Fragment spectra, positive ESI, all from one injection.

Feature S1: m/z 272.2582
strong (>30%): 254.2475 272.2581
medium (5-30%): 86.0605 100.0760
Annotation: Ion C16H34NO2+, likely [M+H]+ of C16H33NO2; structure open. Retention time: 567 s.
Candidates for C16H33NO2 [M+H]+, with the chance of each: CCCCCCCCCCCCN1CCOC(O)C1 (in silico) (11%); other (89%)
Peaks: 86.0605 C4H8NO+; 100.0760 C5H10NO+; 254.2475 C16H32NO+; 272.2581 C16H34NO2+ (precursor)

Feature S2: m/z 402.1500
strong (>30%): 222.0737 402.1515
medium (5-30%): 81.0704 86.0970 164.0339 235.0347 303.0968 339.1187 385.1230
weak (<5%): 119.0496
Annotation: Fragments with one fitting formula: 86.0970 C5H12N+, 81.0704 C6H9+. Often a marker: 86.0970 (leucine or isoleucine immonium); isomers are possible. No formula scored well. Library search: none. Retention time: 570 s.

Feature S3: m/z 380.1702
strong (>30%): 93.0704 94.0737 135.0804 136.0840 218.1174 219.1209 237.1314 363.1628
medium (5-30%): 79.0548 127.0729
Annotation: Ion formula probably C19H26NO7+. Retention time: 573 s.
Peaks: 79.0548 C6H7+; 93.0704 C7H9+; 135.0804 C9H11O+; 218.1174 C13H16NO2+

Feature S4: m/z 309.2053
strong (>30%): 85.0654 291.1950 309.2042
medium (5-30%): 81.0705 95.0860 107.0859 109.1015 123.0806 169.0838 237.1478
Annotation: Losses from the precursor: H2O to 291.1950. Fragments with one fitting formula: 123.0806 C8H11O+, 109.1015 C8H13+, 107.0859 C8H11+, 95.0860 C7H11+, 85.0654 C5H9O+, 81.0705 C6H9+. No formula scored well. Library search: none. Retention time: 574 s.

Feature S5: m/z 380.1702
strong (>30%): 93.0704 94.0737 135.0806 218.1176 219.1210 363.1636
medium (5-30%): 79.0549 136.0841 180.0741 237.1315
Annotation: Ion formula probably C19H26NO7+. Retention time: 575 s.
Peaks: 79.0549 C6H7+; 93.0704 C7H9+; 135.0806 C9H11O+; 218.1176 C13H16NO2+

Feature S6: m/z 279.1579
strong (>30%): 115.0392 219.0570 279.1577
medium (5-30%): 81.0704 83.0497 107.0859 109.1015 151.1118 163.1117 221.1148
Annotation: Ion C14H24NaO4+, likely [M+Na]+ of C14H24O4; structure open. Retention time: 576 s.
Peaks: 81.0704 C6H9+; 83.0497 C5H7O+; 107.0859 C8H11+; 109.1015 C8H13+; 115.0392 C5H7O3+; 151.1118 C10H15O+; 163.1117 C11H15O+; 221.1148 C11H18NaO3+; 279.1577 C14H24NaO4+ (precursor)

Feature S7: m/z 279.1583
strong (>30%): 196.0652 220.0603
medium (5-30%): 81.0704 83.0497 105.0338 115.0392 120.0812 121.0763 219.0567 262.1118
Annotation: Fragments with one fitting formula: 121.0763 C7H9N2+, 120.0812 C8H10N+, 115.0392 C5H7O3+, 83.0497 C5H7O+, 81.0704 C6H9+. No formula scored well. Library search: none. Retention time: 577 s.

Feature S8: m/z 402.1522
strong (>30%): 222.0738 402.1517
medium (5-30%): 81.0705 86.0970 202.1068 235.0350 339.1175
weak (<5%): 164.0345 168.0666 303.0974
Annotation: Ion formula probably C19H25NNaO7+. Another ion of the same compound would help confirm this. Retention time: 577 s.
Peaks: 81.0705 C6H9+; 86.0970 C5H12N+; 164.0345 C8H6NO3+; 168.0666 C8H10NO3+; 222.0738 C9H13NNaO4+; 402.1517 C19H25NNaO7+ (precursor)

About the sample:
Organisms in the study include: Fungi, Bacteria, Eukaryota
Study design: Ocean sediments from the Arctic and the Gulf of Maine were profiled by untargeted metabolomics. The runs are single environmental samples with no treatment groups.
Preparation in this study: Sediment extracts analysed by UHPLC coupled to Q Exactive Orbitrap mass spectrometer.
Material: ocean sediment
Method: UHPLC Q Exactive Orbitrap
Dataset: Ocean Sediments
